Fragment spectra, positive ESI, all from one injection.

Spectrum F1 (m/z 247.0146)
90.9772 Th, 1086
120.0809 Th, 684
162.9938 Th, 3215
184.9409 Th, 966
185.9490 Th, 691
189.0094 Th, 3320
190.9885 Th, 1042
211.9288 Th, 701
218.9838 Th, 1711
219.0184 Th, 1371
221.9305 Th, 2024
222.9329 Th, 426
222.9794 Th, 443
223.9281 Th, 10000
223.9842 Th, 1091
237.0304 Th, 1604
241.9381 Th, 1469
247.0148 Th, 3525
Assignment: Precursor loses C2H4 to 218.9838. No formula scored well. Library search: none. Retention 51 s.

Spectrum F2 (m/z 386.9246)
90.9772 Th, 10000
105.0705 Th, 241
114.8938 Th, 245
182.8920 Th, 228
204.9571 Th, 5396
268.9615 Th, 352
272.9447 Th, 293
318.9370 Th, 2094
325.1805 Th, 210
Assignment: Reads as inorganic or metal-containing ion. Confidence 0.80. Retention 55 s.

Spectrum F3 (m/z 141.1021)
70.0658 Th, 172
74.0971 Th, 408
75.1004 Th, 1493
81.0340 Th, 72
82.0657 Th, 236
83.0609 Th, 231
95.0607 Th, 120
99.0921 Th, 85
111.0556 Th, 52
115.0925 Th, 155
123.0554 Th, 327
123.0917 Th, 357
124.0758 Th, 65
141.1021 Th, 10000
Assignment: Likely formula C7H12N2O ([M+H]+, ion C7H13N2O+). Retention 69 s.

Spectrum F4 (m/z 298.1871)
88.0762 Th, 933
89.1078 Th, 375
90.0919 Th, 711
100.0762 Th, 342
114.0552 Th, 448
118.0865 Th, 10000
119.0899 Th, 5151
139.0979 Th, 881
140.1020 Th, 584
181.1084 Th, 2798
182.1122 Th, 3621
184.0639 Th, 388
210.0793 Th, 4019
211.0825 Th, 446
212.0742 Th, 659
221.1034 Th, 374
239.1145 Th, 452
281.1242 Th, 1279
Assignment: Best ion formula, uncertain: C13H24N5O3+. Some main peaks are unassigned, so the spectrum may be mixed. Retention 72 s.

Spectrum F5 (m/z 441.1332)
144.9930 Th, 653 C3H6NaO3S+
146.9888 Th, 387
210.0794 Th, 1394 C7H16NO4S+
216.1221 Th, 319
232.0612 Th, 10000
233.0649 Th, 1311
234.0565 Th, 7627
234.0985 Th, 273
282.0108 Th, 215
Assignment: Best ion formula, uncertain: C14H30N2NaO8S2+. Class: Oxazinanes. Confidence 0.86. Retention 101 s.

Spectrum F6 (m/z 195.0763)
70.0659 Th, 1562 C4H8N+ (loss of C5H3NO3)
84.0449 Th, 1280 C4H6NO+ (loss of C5H5NO2)
107.0607 Th, 2866 C6H7N2+ (loss of C3H4O3)
108.0448 Th, 884 C6H6NO+ (loss of C3H5NO2)
123.0920 Th, 1015 C7H11N2+ (loss of C2O3)
126.0551 Th, 1451 C6H8NO2+ (loss of C3H3NO)
134.0603 Th, 843 C8H8NO+ (loss of CH3NO2)
134.9964 Th, 908
135.0916 Th, 952
136.0389 Th, 2293 C7H6NO2+ (loss of C2H5NO)
148.0285 Th, 915
149.0708 Th, 10000 C8H9N2O+ (loss of CH2O2)
149.1073 Th, 8013
152.0707 Th, 1050 C8H10NO2+ (loss of HNCO)
153.1134 Th, 1291
177.0659 Th, 9430 C9H9N2O2+ (loss of H2O)
177.1020 Th, 5897
195.0758 Th, 9476 precursor
Assignment: Likely formula C9H10N2O3 ([M+H]+, ion C9H11N2O3+). Confidence 0.83. Retention 107 s.

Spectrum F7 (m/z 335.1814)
84.0450 Th, 3394 C4H6NO+
86.0970 Th, 10000 C5H12N+
87.1002 Th, 437
88.1034 Th, 232
96.0449 Th, 268
97.0289 Th, 259
126.0551 Th, 7798 C6H8NO2+
132.1020 Th, 8657 C6H14NO2+
133.1056 Th, 645
134.1075 Th, 357
138.0549 Th, 871 C7H8NO2+ (loss of C7H19NO5)
186.0762 Th, 4854 C8H12NO4+ (loss of C6H15NO3)
188.1277 Th, 206
190.9874 Th, 251
203.9778 Th, 453
204.0862 Th, 782 C8H14NO5+ (loss of C6H13NO2)
218.0902 Th, 395
281.1526 Th, 209
Assignment: Best ion formula, uncertain: C14H27N2O7+. Confidence 0.51. Retention 112 s.

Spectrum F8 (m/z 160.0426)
70.0658 Th, 166 C4H8N+ (loss of C2H2O2S)
71.0498 Th, 900 C4H7O+ (loss of C2H3NOS)
72.0450 Th, 356 C3H6NO+ (loss of C3H4OS)
74.0242 Th, 172 C2H4NO2+ (loss of C4H6S)
76.0399 Th, 285 C2H6NO2+ (loss of C4H4S)
85.0289 Th, 333 C4H5O2+ (loss of C2H5NS)
88.0762 Th, 444 C4H10NO+ (loss of C2OS)
96.0448 Th, 407 C5H6NO+ (loss of CH4OS)
99.0445 Th, 154 C5H7O2+ (loss of CH3NS)
100.0219 Th, 612 C4H6NS+ (loss of C2H4O2)
101.0600 Th, 294 C5H9O2+ (loss of CHNS)
114.0551 Th, 458 C5H8NO2+ (loss of CH2S)
124.0758 Th, 294
128.0165 Th, 298 C5H6NOS+ (loss of CH4O)
129.0243 Th, 2952
132.0656 Th, 320
142.0862 Th, 405
160.0426 Th, 10000 precursor
Assignment: Likely formula C6H9NO2S ([M+H]+, ion C6H10NO2S+). Confidence 0.80. Retention 119 s.

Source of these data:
Study organism: Streptomyces
Acquired on: Q Exactive
Genotype: wild type
Medium: MYM
Extract: methanol
Project: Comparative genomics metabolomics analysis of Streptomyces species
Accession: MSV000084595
